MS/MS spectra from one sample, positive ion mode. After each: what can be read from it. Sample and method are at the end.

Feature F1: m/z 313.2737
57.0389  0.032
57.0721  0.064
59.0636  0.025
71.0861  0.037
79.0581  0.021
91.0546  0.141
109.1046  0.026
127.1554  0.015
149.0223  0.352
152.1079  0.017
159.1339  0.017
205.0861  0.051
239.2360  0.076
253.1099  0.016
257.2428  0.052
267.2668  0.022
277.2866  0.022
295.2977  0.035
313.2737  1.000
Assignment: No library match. No formula scored well. By mass alone: 91.0546 C7H7+, 71.0861 C5H11+. Possible markers: 91.0546 (benzyl or tropylium). Eluted at 157 s.

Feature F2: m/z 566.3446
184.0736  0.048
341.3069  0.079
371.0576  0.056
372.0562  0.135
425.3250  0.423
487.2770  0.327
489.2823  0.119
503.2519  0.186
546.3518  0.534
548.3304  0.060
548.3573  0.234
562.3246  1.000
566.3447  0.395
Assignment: Composition C27H53NO9P+; not identified further. A better scan would help confirm this. Some main peaks are unassigned, so the spectrum may be mixed. Eluted at 148 s.

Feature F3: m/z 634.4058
184.0720  0.384
412.3887  0.060
413.4013  0.056 "C26H53O3+"
453.3552  0.045
481.3523  0.335 "C28H49O6+"
599.4146  0.069
606.3796  0.193 "C30H57NO9P+ (C2H4 lost)"
622.4061  1.000
634.4069  0.158 "C32H61NO9P+ (precursor)"
Assignment: Tentatively the lipid PS 26:0 (C32H62NO10P, [M+H-H2O]+). Confidence 0.59. Eluted at 163 s.

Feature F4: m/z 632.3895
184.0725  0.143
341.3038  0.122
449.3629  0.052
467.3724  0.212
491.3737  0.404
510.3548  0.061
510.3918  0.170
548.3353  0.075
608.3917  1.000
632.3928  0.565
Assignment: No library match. Tentative formulas, best first: C32H59NO9P+ (87% of fragment height); C34H54N3O8+ (85% of fragment height). If right, neutral C32H58NO9P, [M+H]+. Under C32H59NO9P+: assigned ions: 548.3353 C27H51NO8P+, 510.3548 C25H53NO7P+, 491.3737 C30H51O5+, 467.3724 C28H51O5+, 449.3629 C28H49O4+, 341.3038 C21H41O3+. Neutral losses: C2H8NO4P to 491.3737. Eluted at 173 s.

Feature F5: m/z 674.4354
184.0727  0.302
341.3052  0.039 "C21H41O3+"
467.3739  0.050
491.3724  0.271
510.3861  0.043
557.1641  0.032
608.3936  0.262
614.1826  0.098
614.3958  0.025
616.1776  0.593
632.1743  0.070
632.3918  0.389 "C30H60NNaO9P+ (C3H6 lost)"
632.4423  0.026
674.4378  1.000 "C33H66NNaO9P+ (precursor)"
Assignment: Ion formula probably C33H66NNaO9P+. Confidence 0.59. Eluted at 174 s.

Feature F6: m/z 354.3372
55.0586  0.055
69.0713  0.111
71.0870  0.055
81.0723  0.095
83.0850  0.057 "C6H11+"
95.0863  0.087 "C7H11+"
97.1016  0.086 "C7H13+"
135.1166  0.087 "C10H15+"
137.1339  0.052
147.1166  0.085 "C11H15+"
149.0233  0.328
149.1318  0.057 "C11H17+"
151.1460  0.074
161.1307  0.075
175.1481  0.071 "C13H19+"
177.0085  0.058
183.0331  0.064
201.0480  0.212
212.1991  0.096
219.0574  0.157
228.1964  0.073 "C13H26NO2+"
279.0938  0.521
301.2881  0.168 "C22H37+ (2 H2O + NH3 lost)"
309.3224  0.084
319.2996  0.515 "C22H39O+ (H2O + NH3 lost)"
336.3260  0.633 "C22H42NO+ (H2O lost)"
337.3098  0.292 "C22H41O2+ (NH3 lost)"
354.3377  1.000 "C22H44NO2+ (precursor)"
Assignment: Composition C22H44NO2+; not identified further. A better scan would help confirm this. Confidence 0.97. Eluted at 159 s.

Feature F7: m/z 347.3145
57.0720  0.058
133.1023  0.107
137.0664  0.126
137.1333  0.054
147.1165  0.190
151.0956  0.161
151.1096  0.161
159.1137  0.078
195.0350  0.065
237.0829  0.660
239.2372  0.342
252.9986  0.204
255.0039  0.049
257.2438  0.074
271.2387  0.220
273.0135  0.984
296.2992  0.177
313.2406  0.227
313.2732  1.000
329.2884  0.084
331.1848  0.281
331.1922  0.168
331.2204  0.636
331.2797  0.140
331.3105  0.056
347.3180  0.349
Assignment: Ion formula probably C20H43O4+. This ion alone may not settle the call. Some main peaks are unassigned, so the spectrum may be mixed. Eluted at 167 s.

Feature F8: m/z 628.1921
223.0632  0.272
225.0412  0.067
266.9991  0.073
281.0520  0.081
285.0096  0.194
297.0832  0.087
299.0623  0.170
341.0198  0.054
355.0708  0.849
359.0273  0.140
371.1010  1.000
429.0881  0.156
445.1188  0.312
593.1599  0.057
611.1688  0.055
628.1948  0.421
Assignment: Likely siloxane background ion. Confidence 0.95. Eluted at 234 s.

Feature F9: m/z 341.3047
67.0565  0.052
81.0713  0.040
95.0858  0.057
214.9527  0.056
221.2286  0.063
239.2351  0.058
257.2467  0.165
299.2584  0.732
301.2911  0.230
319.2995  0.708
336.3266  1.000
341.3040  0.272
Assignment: Ion formula probably C21H41O3+. Some main peaks are unassigned, so the spectrum may be mixed. Eluted at 228 s.

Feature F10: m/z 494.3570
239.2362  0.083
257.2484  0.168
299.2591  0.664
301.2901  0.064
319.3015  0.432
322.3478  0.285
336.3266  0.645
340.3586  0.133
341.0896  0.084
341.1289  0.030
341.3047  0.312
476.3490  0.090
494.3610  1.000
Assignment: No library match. Tentative formulas, best first: C27H48N3O5+ (80% of fragment height); C25H53NO6P+ (78% of fragment height). If right, neutral C27H47N3O5, [M+H]+. Under C27H48N3O5+: main product ions: 476.3490 C27H46N3O4+, 341.3047 C21H41O3+, 336.3266 C22H42NO+, 322.3478 C22H44N+, 319.3015 C22H39O+, 301.2901 C22H37+, 299.2591 C18H35O3+, 257.2484 C16H33O2+. Neutral losses: H2O to 476.3490. Eluted at 229 s.

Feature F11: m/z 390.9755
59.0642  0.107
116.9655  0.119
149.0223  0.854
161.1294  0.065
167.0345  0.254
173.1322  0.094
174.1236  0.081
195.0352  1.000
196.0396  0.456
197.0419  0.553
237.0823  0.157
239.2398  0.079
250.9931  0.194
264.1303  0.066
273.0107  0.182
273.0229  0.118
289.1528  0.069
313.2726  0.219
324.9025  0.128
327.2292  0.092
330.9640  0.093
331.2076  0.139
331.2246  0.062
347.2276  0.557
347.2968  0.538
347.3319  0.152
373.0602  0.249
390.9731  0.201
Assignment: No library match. No formula scored well. By mass alone: 174.1236 C7H16N3O2+, 173.1322 C13H17+. Eluted at 167 s.

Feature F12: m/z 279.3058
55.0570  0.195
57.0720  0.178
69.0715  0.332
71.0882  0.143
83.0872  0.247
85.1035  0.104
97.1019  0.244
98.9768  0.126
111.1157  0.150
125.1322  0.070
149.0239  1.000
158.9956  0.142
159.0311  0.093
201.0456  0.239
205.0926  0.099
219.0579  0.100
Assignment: Composition C20H39+; not identified further. Some main peaks are unassigned, so the spectrum may be mixed. Eluted at 159 s.

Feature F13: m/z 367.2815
253.2527  0.066 "C17H33O+"
271.2639  0.020 "C17H35O2+ (C3H5NaO2 lost)"
327.2905  0.390 "C20H39O3+ (HNaO lost)"
345.3002  0.148
367.2829  1.000 "C20H40NaO4+ (precursor)"
Assignment: Ion formula probably C20H40NaO4+. Confidence 0.60. Eluted at 189 s.

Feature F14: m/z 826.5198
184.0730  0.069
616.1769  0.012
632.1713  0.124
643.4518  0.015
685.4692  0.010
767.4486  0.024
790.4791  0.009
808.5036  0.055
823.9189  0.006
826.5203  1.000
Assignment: Likely formula C44H76NO11P ([M+H]+, ion C44H77NO11P+). Eluted at 181 s.

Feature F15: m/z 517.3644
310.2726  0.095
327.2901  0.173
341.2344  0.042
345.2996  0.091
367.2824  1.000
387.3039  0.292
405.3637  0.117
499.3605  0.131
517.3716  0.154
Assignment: Composition C27H53N2O5S+; not identified further. A better scan would help confirm this. Eluted at 190 s.

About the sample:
Organism: Rattus norvegicus
Preparation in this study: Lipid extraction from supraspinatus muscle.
Sample: time: 60 days after surgery; health: rotator cuff tear; material: supraspinatus muscle; setting: left shoulder
Study: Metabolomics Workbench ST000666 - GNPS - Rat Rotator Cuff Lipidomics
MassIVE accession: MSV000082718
